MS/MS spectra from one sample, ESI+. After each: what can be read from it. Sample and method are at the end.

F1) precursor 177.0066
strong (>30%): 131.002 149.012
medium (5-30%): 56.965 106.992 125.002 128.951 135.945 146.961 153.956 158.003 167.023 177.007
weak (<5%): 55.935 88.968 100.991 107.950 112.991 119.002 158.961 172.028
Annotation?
Likely metal adduct ion. Retention 0.5 min.

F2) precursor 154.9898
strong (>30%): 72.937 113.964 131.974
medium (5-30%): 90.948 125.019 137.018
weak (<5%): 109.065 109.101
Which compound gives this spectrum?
Likely inorganic or metal-containing ion. Retention 0.5 min.

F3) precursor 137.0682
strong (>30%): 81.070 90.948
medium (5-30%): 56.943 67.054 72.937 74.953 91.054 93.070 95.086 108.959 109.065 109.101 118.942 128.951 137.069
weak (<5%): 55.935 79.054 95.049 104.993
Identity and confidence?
Low-mass fragments fit 67.054 C5H7+. Formula: undetermined. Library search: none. Retention 0.6 min.

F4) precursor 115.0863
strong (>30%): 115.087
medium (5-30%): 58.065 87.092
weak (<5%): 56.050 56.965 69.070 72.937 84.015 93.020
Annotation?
Tentatively 1,3-Dimethyl-2-imidazolidinone, CN1CCN(C)C1=O (C5H10N2O, [M+H]+). Retention 0.5 min.
Ranked candidates for C5H10N2O [M+H]+: 1,3-Dimethyl-2-imidazolidinone, CN1CCN(C)C1=O 0.67; 1-methylpiperazin-2-one, CN1CCNCC1=O 0.07; not listed 0.26
Assigned peaks: 115.087 precursor; 87.092 C4H11N2+ (CO lost); 58.065 C3H8N+ (C2H3NO lost); 56.050 C3H6N+ (C2H5NO lost)

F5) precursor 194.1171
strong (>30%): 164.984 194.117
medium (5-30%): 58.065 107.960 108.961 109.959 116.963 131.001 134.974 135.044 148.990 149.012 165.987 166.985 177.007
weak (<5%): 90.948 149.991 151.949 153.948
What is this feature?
Tentative composition C11H16NO2+. Some main peaks are unassigned, so the spectrum may be mixed. Retention 0.6 min.

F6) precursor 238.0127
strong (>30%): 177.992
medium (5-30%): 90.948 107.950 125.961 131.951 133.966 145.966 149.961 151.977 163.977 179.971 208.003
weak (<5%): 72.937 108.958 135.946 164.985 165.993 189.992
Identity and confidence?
Likely inorganic or metal-containing ion. Retention 0.5 min.

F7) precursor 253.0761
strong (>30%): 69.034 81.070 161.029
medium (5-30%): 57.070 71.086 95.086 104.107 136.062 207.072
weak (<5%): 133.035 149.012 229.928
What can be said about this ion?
Low-mass fragments fit 69.034 C4H5O+, 57.070 C4H9+. Formula: undetermined. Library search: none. Retention 0.6 min.

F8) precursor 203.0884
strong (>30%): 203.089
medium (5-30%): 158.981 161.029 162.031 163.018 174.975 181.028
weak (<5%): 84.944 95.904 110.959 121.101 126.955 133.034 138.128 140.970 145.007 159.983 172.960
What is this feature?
The ion is C7H16NaO5+. Another ion of the same compound would help confirm this. Retention 0.6 min.

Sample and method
Instrument: Q Exactive
Method: LC-MS/MS, Q Exactive, DDA
Run type: blank
Title: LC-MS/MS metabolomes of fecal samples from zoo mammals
Keywords: Feces
